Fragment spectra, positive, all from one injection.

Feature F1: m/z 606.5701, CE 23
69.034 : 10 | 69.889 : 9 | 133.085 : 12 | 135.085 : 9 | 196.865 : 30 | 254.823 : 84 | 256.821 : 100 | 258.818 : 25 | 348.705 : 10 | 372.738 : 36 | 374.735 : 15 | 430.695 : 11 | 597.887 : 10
Likely inorganic or metal-containing ion. Estimated probability 0.80. Eluted at 1.5 min.

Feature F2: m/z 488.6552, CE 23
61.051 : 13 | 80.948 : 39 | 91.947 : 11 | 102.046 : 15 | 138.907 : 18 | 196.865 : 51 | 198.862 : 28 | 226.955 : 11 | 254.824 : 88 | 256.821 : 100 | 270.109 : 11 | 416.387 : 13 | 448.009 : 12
Likely inorganic or metal-containing ion. Estimated probability 0.80. Eluted at 1.5 min.

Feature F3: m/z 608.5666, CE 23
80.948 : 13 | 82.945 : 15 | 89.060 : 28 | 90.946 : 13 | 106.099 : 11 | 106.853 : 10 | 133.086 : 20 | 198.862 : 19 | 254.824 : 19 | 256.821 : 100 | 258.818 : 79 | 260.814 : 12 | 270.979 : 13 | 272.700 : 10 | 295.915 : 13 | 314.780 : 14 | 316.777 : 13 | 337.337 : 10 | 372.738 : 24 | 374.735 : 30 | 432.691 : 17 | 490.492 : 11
Likely inorganic or metal-containing ion. Estimated probability 0.80. Eluted at 1.5 min.

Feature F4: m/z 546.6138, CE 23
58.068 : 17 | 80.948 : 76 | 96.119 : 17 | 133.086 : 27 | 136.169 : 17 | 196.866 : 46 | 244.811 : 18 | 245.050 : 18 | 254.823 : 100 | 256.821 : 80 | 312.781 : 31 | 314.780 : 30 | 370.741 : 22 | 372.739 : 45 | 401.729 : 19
Likely inorganic or metal-containing ion. Estimated probability 0.80. Eluted at 1.5 min.

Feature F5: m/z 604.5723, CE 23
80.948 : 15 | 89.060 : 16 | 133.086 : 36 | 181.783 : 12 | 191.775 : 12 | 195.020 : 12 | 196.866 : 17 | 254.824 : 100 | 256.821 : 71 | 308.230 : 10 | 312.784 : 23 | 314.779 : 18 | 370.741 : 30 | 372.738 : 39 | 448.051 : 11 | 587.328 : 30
Likely inorganic or metal-containing ion. Estimated probability 0.80. Eluted at 1.5 min.

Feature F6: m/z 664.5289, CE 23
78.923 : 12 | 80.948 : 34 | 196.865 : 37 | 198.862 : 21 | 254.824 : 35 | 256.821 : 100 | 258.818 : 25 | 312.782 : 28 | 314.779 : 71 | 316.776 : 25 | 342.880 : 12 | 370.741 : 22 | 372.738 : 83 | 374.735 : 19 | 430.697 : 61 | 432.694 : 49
Likely inorganic or metal-containing ion. Estimated probability 0.80. Eluted at 1.5 min.

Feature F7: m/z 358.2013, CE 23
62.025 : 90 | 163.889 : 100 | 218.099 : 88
Tentative composition C21H28NO4+. A better scan would help confirm this. Eluted at 1.5 min.

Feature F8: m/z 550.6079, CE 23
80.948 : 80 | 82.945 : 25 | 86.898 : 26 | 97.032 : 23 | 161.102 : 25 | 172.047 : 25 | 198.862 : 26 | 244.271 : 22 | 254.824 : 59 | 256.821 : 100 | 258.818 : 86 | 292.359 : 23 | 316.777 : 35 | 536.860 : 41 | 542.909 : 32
Likely inorganic or metal-containing ion. Estimated probability 0.65. Eluted at 1.5 min.

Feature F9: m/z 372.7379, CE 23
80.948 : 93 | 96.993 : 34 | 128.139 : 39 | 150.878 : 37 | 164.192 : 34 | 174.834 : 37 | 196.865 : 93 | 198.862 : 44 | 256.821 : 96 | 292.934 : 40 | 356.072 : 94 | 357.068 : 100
Likely inorganic or metal-containing ion. Estimated probability 0.80. Eluted at 1.5 min.

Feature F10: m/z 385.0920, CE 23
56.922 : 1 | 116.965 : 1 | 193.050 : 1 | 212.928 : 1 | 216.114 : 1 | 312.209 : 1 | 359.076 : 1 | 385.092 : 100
Tentative composition C20H17O8+. A better scan would help confirm this. Eluted at 1.6 min.

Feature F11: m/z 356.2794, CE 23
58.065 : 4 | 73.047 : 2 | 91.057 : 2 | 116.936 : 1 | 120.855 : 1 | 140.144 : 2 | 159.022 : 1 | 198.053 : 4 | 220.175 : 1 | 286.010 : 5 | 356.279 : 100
The ion is C20H38NO4+. A better scan would help confirm this. Eluted at 1.6 min.

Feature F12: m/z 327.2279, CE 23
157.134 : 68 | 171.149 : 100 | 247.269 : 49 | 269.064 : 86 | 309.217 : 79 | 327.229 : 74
Tentative composition C17H31N2O4+. Estimated probability 0.71. Eluted at 1.6 min.
Peaks: 157.134 C8H17N2O+; 171.149 C9H19N2O+; 309.217 C17H29N2O3+; 327.229 C17H31N2O4+ precursor

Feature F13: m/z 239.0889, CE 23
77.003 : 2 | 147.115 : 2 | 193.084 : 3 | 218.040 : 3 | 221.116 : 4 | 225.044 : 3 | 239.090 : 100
Tentative composition C10H16NaO5+. This ion alone may not settle the call. Eluted at 1.6 min.

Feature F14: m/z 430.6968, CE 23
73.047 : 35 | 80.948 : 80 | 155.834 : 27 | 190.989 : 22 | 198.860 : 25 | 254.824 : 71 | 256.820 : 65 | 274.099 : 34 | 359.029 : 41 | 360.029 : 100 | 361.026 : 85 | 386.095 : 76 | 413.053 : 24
Likely inorganic or metal-containing ion. A better scan would help confirm this. Estimated probability 0.78. Eluted at 1.6 min.

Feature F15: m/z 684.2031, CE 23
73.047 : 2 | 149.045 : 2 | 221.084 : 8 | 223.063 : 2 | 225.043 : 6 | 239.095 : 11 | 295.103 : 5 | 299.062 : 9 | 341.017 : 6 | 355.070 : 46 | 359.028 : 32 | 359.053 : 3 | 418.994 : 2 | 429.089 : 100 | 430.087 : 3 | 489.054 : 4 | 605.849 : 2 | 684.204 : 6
Likely siloxane background ion. Estimated probability 0.95. Eluted at 1.6 min.

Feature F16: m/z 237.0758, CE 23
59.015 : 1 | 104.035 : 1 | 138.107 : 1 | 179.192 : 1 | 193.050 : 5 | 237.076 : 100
The ion is C12H13O5+. A better scan would help confirm this. Estimated probability 0.95. Eluted at 1.6 min.
Peaks: 193.050 C10H9O4+; 237.076 C12H13O5+ precursor
Chance of each structure: Bis(2-Hydroxyethyl) terephthalate, O=C(OCCO)c1ccc(C(=O)OCCO)cc1 as [M+H-H2O]+ 23%; O=C1OCCOCCOC(=O)c2ccccc21 as [M+H]+ 7%; O=C1OCCOCCOC(=O)c2cccc1c2 as [M+H]+ 6%; O=C1OCCOCCOC(=O)c2ccc1cc2 as [M+H]+ 6%; other 58%

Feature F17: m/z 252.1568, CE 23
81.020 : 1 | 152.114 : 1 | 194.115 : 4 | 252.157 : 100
Tentative composition C12H23NNaO3+. Estimated probability 0.54. Eluted at 1.6 min.
Peaks: 81.020 C4H3NO+•; 194.115 C9H17NNaO2+; 252.157 C12H23NNaO3+ precursor
Chance of each structure for C12H23NO3 [M+Na]+: Icaridin, CCC(C)OC(=O)N1CCCCC1CCO 30%; other 70%

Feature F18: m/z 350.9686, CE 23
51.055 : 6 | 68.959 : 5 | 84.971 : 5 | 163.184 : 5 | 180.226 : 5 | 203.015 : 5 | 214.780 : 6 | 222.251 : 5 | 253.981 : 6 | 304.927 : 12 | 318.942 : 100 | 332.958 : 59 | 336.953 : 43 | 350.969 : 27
Likely inorganic or metal-containing ion. Estimated probability 0.80. Eluted at 1.7 min.

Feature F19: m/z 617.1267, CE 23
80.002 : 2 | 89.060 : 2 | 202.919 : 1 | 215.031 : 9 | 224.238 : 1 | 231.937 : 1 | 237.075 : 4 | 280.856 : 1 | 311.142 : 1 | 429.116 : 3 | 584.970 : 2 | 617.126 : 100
The ion is C30H26NaO13+. A better scan would help confirm this. Estimated probability 0.91. Eluted at 1.7 min.
Peaks: 89.060 C4H9O2+; 215.031 C10H8NaO4+; 237.075 C12H13O5+; 617.126 C30H26NaO13+ precursor
Chance of each structure for C30H26O13 [M+Na]+: Tiliroside, O=C(C=Cc1ccc(O)cc1)OCC1OC(Oc2c(-c3ccc(O)cc3)oc3cc(O)cc(O)c3c2=O)C(O)C(O)C1O 17%; other 83%

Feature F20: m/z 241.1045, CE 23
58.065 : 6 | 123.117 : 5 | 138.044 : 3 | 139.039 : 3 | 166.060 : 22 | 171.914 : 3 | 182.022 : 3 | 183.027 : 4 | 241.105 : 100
Formula: undetermined. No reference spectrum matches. Eluted at 1.7 min.

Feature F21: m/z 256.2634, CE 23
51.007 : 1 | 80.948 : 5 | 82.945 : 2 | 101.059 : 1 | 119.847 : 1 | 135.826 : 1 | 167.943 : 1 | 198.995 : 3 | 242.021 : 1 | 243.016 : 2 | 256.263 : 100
Tentative composition C16H34NO+. A better scan would help confirm this. Eluted at 1.7 min.

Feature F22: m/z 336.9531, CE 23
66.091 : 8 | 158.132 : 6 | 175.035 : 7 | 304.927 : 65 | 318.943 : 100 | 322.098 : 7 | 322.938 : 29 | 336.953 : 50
Likely inorganic or metal-containing ion. Estimated probability 0.80. Eluted at 1.7 min.

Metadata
Source: Homo sapiens
Instrument: Thermo Orbitrap Exploris 240
Study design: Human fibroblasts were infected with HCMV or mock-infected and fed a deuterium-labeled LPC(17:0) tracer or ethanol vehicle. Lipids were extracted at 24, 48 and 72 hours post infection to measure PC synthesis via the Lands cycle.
Sample metadata: treatment: mock infection; material: cultured fibroblast cells; strain: HFF-hTERT fibroblasts; time: 48 hours post infection; infection status: Uninfected
Study: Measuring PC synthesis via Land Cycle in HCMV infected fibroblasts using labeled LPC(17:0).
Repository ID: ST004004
